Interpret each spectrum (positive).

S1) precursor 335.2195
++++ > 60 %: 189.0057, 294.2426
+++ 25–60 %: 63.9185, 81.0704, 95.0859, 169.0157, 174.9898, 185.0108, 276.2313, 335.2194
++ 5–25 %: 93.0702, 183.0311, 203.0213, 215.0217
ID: Fragments with one fitting formula: 95.0859 C7H11+, 93.0702 C7H9+, 81.0704 C6H9+. No confident formula. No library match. Elutes at 5.8 min.

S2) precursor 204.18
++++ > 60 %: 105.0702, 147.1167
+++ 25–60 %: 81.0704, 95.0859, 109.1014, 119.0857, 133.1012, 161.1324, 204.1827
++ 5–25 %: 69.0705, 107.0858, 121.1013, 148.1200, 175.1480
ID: No confident formula. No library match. Elutes at 5.8 min.

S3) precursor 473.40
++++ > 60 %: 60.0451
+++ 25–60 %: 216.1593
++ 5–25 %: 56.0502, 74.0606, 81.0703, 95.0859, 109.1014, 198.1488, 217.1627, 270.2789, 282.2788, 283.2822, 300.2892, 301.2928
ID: Fragments with one fitting formula: 109.1014 C8H13+, 95.0859 C7H11+, 81.0703 C6H9+, 74.0606 C3H8NO+, 60.0451 C2H6NO+, 56.0502 C3H6N+. No confident formula. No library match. Elutes at 5.8 min.

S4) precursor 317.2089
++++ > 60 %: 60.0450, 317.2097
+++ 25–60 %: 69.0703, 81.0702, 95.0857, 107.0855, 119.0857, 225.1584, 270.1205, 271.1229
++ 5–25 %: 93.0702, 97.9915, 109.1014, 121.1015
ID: Fragments with one fitting formula: 119.0857 C9H11+, 109.1014 C8H13+, 107.0855 C8H11+, 95.0857 C7H11+, 93.0702 C7H9+, 81.0702 C6H9+, 69.0703 C5H9+, 60.0450 C2H6NO+. No confident formula. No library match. Elutes at 5.8 min.

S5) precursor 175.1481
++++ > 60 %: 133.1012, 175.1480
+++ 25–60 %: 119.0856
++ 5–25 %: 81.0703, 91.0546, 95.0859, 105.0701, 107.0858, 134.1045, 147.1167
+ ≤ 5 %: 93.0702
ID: Fragments with one fitting formula: 147.1167 C11H15+, 119.0856 C9H11+, 107.0858 C8H11+, 105.0701 C8H9+, 95.0859 C7H11+, 91.0546 C7H7+, 81.0703 C6H9+. No confident formula. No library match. Elutes at 5.8 min.

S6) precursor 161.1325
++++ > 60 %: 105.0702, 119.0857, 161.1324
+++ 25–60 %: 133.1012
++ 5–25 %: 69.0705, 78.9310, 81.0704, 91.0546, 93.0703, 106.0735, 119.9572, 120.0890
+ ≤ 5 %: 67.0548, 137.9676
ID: Fragments with one fitting formula: 119.0857 C9H11+, 105.0702 C8H9+, 93.0703 C7H9+, 91.0546 C7H7+, 81.0704 C6H9+, 69.0705 C5H9+. Commonly read as 91.0546 (benzyl or tropylium), though other structures fit. No confident formula. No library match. Elutes at 5.8 min.

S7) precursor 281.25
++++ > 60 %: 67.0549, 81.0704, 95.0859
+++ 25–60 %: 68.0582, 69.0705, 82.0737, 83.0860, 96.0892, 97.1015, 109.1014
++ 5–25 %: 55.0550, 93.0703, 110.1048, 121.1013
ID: Fragments with one fitting formula: 83.0860 C6H11+, 81.0704 C6H9+, 69.0705 C5H9+, 67.0549 C5H7+, 55.0550 C4H7+. No confident formula. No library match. Elutes at 5.8 min.

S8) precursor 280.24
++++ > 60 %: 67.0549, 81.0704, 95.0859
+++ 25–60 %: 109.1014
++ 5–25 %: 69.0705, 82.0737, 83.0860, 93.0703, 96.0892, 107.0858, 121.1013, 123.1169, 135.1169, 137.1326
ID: Fragments with one fitting formula: 137.1326 C10H17+, 123.1169 C9H15+, 109.1014 C8H13+, 107.0858 C8H11+, 95.0859 C7H11+, 93.0703 C7H9+, 83.0860 C6H11+, 81.0704 C6H9+, 69.0705 C5H9+, 67.0549 C5H7+. No confident formula. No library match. Elutes at 5.8 min.

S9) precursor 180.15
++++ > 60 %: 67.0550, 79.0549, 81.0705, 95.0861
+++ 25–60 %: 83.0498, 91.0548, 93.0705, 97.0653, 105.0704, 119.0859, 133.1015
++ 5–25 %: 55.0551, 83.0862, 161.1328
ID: Fragments with one fitting formula: 119.0859 C9H11+, 105.0704 C8H9+, 95.0861 C7H11+, 93.0705 C7H9+, 91.0548 C7H7+, 83.0862 C6H11+, 81.0705 C6H9+, 79.0549 C6H7+, 67.0550 C5H7+. Commonly read as 91.0548 (benzyl or tropylium), though other structures fit. No confident formula. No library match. Elutes at 5.8 min.

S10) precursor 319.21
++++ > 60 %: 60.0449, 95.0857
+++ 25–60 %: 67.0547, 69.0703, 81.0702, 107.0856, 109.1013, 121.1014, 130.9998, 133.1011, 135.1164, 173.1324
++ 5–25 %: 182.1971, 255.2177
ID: Fragments with one fitting formula: 173.1324 C13H17+, 109.1013 C8H13+, 107.0856 C8H11+, 95.0857 C7H11+, 81.0702 C6H9+, 69.0703 C5H9+, 67.0547 C5H7+, 60.0449 C2H6NO+. No confident formula. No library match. Elutes at 5.8 min.

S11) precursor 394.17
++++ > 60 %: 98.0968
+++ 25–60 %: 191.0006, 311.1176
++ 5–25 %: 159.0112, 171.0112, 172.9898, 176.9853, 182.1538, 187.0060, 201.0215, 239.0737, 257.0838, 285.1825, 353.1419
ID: Fragments with one fitting formula: 98.0968 C6H12N+. No confident formula. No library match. Elutes at 5.9 min.

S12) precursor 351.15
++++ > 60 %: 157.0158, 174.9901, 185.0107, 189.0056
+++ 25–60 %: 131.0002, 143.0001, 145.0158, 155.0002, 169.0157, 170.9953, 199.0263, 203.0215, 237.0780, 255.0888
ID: Probably not a sample metabolite as such: nickel adduct ion, NiC15H33O3S+. Elutes at 5.9 min.

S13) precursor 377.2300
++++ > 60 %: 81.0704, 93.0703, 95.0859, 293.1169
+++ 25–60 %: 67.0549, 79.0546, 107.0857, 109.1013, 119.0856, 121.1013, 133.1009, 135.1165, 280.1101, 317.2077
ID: Fragments with one fitting formula: 119.0856 C9H11+, 109.1013 C8H13+, 107.0857 C8H11+, 95.0859 C7H11+, 93.0703 C7H9+, 81.0704 C6H9+, 79.0546 C6H7+, 67.0549 C5H7+. No confident formula. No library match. Elutes at 5.9 min.

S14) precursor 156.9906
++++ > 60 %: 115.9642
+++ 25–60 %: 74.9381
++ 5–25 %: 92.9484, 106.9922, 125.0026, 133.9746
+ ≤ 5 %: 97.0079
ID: Likely inorganic or metal-containing ion. This scan alone may not settle the call. Elutes at 5.9 min.

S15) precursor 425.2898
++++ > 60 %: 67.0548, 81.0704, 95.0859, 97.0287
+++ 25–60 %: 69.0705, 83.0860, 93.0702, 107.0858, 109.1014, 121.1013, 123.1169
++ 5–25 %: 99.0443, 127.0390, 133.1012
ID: Fragments with one fitting formula: 127.0390 C6H7O3+, 123.1169 C9H15+, 109.1014 C8H13+, 107.0858 C8H11+, 99.0443 C5H7O2+, 97.0287 C5H5O2+, 95.0859 C7H11+, 93.0702 C7H9+, 83.0860 C6H11+, 81.0704 C6H9+, 69.0705 C5H9+, 67.0548 C5H7+. No confident formula. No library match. Elutes at 5.9 min.

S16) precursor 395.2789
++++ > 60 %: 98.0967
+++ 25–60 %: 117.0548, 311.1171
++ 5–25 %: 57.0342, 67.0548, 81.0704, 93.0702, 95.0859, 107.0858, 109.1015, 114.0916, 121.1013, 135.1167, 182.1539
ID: Fragments with one fitting formula: 117.0548 C5H9O3+, 114.0916 C6H12NO+, 109.1015 C8H13+, 107.0858 C8H11+, 98.0967 C6H12N+, 95.0859 C7H11+, 93.0702 C7H9+, 81.0704 C6H9+, 67.0548 C5H7+, 57.0342 C3H5O+. No confident formula. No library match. Elutes at 5.9 min.

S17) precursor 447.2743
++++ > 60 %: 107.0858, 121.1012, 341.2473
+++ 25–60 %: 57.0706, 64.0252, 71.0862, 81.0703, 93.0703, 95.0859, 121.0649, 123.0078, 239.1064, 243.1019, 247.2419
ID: Fragments with one fitting formula: 121.0649 C8H9O+, 107.0858 C8H11+, 95.0859 C7H11+, 93.0703 C7H9+, 81.0703 C6H9+, 71.0862 C5H11+, 57.0706 C4H9+. No confident formula. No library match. Elutes at 5.9 min.

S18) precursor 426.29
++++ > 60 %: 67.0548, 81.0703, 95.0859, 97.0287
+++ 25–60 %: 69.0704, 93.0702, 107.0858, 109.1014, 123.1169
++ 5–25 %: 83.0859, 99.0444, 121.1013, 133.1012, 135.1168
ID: Fragments with one fitting formula: 123.1169 C9H15+, 109.1014 C8H13+, 107.0858 C8H11+, 99.0444 C5H7O2+, 97.0287 C5H5O2+, 95.0859 C7H11+, 93.0702 C7H9+, 83.0859 C6H11+, 81.0703 C6H9+, 69.0704 C5H9+, 67.0548 C5H7+. No confident formula. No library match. Elutes at 5.9 min.

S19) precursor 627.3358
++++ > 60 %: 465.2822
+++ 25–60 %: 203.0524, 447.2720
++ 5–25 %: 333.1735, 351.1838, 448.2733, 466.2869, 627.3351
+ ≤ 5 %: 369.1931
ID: No confident formula. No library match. Elutes at 5.9 min.

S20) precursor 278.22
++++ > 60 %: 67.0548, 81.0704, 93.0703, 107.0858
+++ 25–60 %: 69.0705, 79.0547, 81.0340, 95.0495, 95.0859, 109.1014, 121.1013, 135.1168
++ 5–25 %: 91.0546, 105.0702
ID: Tentative composition C18H29O2+. The selected precursor is its M+1 isotope peak. Elutes at 5.9 min.

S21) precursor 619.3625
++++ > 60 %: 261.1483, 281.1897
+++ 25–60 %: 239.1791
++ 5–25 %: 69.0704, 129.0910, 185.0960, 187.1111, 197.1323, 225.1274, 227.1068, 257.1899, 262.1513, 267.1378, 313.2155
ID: Fragments with one fitting formula: 129.0910 C7H13O2+, 69.0704 C5H9+. No confident formula. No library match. Elutes at 5.9 min.

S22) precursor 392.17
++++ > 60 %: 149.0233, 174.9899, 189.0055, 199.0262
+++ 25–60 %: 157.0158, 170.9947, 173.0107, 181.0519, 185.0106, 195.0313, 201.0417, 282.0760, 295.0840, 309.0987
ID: Likely metal adduct ion. This scan alone may not settle the call. Elutes at 5.9 min.

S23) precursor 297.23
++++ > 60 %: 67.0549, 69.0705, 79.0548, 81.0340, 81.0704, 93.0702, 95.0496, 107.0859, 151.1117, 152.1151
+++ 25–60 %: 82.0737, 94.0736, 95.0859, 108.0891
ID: Fragments with one fitting formula: 107.0859 C8H11+, 95.0859 C7H11+, 95.0496 C6H7O+, 93.0702 C7H9+, 81.0704 C6H9+, 81.0340 C5H5O+, 79.0548 C6H7+, 69.0705 C5H9+, 67.0549 C5H7+. No confident formula. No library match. Elutes at 6.0 min.

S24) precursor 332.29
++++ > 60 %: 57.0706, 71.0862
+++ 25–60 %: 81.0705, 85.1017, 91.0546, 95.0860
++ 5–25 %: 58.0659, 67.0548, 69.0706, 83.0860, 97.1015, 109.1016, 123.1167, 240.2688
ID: Fragments with one fitting formula: 123.1167 C9H15+, 109.1016 C8H13+, 97.1015 C7H13+, 95.0860 C7H11+, 91.0546 C7H7+, 85.1017 C6H13+, 83.0860 C6H11+, 81.0705 C6H9+, 71.0862 C5H11+, 69.0706 C5H9+, 67.0548 C5H7+, 57.0706 C4H9+. Commonly read as 91.0546 (benzyl or tropylium), though other structures fit. No confident formula. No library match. Elutes at 6.0 min.

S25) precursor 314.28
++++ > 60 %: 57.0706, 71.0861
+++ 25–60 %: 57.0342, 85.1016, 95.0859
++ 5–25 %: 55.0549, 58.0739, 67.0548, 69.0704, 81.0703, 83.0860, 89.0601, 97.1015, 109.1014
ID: Fragments with one fitting formula: 109.1014 C8H13+, 97.1015 C7H13+, 95.0859 C7H11+, 89.0601 C4H9O2+, 85.1016 C6H13+, 83.0860 C6H11+, 81.0703 C6H9+, 71.0861 C5H11+, 69.0704 C5H9+, 67.0548 C5H7+, 57.0706 C4H9+, 57.0342 C3H5O+, 55.0549 C4H7+. No confident formula. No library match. Elutes at 6.0 min.

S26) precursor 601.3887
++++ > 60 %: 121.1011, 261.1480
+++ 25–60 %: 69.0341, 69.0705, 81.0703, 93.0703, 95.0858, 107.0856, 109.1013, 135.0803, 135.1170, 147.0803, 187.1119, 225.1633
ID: Fragments with one fitting formula: 109.1013 C8H13+, 107.0856 C8H11+, 95.0858 C7H11+, 93.0703 C7H9+, 81.0703 C6H9+, 69.0705 C5H9+, 69.0341 C4H5O+. No confident formula. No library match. Elutes at 6.0 min.

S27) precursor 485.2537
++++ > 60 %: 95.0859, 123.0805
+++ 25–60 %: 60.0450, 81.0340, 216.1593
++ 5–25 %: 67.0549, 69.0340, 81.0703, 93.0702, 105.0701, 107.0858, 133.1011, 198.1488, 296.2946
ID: Fragments with one fitting formula: 123.0805 C8H11O+, 107.0858 C8H11+, 105.0701 C8H9+, 95.0859 C7H11+, 93.0702 C7H9+, 81.0703 C6H9+, 81.0340 C5H5O+, 69.0340 C4H5O+, 67.0549 C5H7+, 60.0450 C2H6NO+. No confident formula. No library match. Elutes at 6.0 min.

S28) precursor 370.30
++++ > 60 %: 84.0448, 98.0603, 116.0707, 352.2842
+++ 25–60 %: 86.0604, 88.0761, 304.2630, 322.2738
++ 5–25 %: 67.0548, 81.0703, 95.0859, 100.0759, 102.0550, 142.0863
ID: Fragments with one fitting formula: 142.0863 C7H12NO2+, 116.0707 C5H10NO2+, 102.0550 C4H8NO2+, 100.0759 C5H10NO+, 98.0603 C5H8NO+, 95.0859 C7H11+, 88.0761 C4H10NO+, 86.0604 C4H8NO+, 84.0448 C4H6NO+, 81.0703 C6H9+, 67.0548 C5H7+. Commonly read as 84.0448 (glutamate or glutamine fragment), though other structures fit. No confident formula. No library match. Elutes at 6.0 min.

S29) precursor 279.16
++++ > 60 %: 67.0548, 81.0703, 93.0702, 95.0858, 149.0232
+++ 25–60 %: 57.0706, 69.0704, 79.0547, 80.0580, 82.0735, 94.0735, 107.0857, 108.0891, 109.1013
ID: Fragments with one fitting formula: 109.1013 C8H13+, 107.0857 C8H11+, 95.0858 C7H11+, 93.0702 C7H9+, 81.0703 C6H9+, 79.0547 C6H7+, 69.0704 C5H9+, 67.0548 C5H7+, 57.0706 C4H9+. No confident formula. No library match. Elutes at 6.0 min.

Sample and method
Organism or sample type: Euphorbiaceae
Instrument: Q-Exactive Plus
Preparation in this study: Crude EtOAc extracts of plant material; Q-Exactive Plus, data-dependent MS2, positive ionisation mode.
Setting: New Caledonia
Extract: ethyl acetate
Method: Q-Exactive Plus, ddMS2, positive mode
Material: plant crude extract
Dataset: New Caledonian Euphorbiaceae part1
